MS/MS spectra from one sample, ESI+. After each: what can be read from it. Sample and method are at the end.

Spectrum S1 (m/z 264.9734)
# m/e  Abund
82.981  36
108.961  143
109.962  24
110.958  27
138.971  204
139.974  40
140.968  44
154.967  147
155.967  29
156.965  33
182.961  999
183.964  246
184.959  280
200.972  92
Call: Likely inorganic or metal-containing ion. Estimated probability 0.80. Eluted at 0.5 min.

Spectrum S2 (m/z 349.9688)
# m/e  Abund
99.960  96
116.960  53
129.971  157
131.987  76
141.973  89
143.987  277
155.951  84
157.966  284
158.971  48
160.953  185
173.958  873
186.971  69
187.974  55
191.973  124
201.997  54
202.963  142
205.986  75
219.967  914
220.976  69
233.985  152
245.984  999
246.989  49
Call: Likely inorganic or metal-containing ion. Estimated probability 0.80. Eluted at 1.1 min.

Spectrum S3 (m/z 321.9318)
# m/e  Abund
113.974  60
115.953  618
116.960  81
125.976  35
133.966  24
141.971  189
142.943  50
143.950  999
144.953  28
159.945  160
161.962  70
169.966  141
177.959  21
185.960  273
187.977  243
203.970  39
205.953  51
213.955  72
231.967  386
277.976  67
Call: Likely inorganic or metal-containing ion. Estimated probability 0.80. Eluted at 1.3 min.

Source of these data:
Species: Dillenia philippinensis
Acquired on: Xevo G2-S QTof
Preparation in this study: Fresh plant parts boiled in water (1:20 g/mL, 100 °C, 30 min), lyophilized, resuspended in 50:50 acetonitrile:water at 3 mg/mL; UPLC CSH Fluorophenyl column, positive ESI, Xevo G2-XS QTof, DDA.
Extract: hot water (100 °C, 30 min)
Material: fruit peel water extract
Latitude and longitude as deposited: 32.88 N, 117.23 W
Data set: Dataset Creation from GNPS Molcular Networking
Keywords: Natural Dyes, Colorants
